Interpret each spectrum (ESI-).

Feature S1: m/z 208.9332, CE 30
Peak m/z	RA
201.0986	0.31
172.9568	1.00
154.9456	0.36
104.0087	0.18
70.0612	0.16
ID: Tentative composition C7H4Cl3O-. This scan alone may not settle the call. Observed at 0.3 min.

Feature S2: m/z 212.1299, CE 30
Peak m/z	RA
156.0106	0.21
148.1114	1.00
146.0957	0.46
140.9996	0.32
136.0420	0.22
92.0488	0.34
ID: No formula scored well. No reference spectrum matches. The spectrum may be mixed. Observed at 0.3 min.

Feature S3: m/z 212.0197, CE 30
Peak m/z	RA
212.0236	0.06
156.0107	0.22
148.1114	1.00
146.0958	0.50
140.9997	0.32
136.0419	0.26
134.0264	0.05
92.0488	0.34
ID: No formula scored well. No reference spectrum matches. The spectrum may be mixed. Observed at 0.3 min.

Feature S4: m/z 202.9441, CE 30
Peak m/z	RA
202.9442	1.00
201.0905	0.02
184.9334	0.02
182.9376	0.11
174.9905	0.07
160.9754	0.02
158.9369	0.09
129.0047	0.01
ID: Reads as inorganic or metal-containing ion. Observed at 0.3 min.

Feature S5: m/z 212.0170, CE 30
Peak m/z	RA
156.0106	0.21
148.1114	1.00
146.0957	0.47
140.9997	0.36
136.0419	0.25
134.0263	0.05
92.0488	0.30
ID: No formula scored well. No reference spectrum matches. The spectrum may be mixed. Observed at 0.3 min.

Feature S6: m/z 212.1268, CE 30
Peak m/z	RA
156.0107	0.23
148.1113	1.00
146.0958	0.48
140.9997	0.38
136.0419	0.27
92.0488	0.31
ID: Neutral losses: CH2O2 + H2O to 148.1113. No formula scored well. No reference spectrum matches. The spectrum may be mixed. Observed at 0.3 min.

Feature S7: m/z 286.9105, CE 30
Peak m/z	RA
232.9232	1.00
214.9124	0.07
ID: Formula candidates: C10H5BrClO3-, score 0.63. The first would be C10H6BrClO3 as [M-H]-. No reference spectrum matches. Observed at 0.3 min.

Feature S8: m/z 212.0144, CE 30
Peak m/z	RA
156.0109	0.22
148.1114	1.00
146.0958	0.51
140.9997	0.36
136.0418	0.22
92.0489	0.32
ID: No formula scored well. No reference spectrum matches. The spectrum may be mixed. Observed at 0.3 min.

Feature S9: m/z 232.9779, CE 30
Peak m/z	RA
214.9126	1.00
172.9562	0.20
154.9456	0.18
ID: Reads as inorganic or metal-containing ion. The spectrum may be mixed. Observed at 0.3 min.

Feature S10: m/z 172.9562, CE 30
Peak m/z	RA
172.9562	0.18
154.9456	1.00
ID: Tentative composition C7H3Cl2O-. May be an in-source fragment. Observed at 0.3 min.

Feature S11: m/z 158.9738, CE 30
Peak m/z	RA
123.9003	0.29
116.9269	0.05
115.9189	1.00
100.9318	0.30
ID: Reads as inorganic or metal-containing ion. Observed at 0.3 min.

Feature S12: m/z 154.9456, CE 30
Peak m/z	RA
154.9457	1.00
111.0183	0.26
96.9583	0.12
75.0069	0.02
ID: Tentative composition C7HCl2-. May be an in-source fragment. Observed at 0.3 min.

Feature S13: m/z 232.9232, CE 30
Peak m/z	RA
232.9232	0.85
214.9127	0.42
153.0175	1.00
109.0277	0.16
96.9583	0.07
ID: Reads as inorganic or metal-containing ion. This scan alone may not settle the call. Observed at 0.4 min.

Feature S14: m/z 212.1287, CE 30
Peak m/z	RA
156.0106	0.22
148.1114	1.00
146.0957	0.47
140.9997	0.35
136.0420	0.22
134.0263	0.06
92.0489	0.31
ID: Neutral losses: CH2O2 + H2O to 148.1114. No formula scored well. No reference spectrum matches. The spectrum may be mixed. Observed at 0.4 min.

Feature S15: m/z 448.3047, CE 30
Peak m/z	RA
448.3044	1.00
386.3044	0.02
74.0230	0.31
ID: Composition C26H42NO5-; not identified further. This scan alone may not settle the call. Observed at 0.4 min.

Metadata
Instrument: Thermo Q Exactive Plus Orbitrap
Method: CSH, negative mode
Run type: pooled QC
Sample: material: Jejunum
Title: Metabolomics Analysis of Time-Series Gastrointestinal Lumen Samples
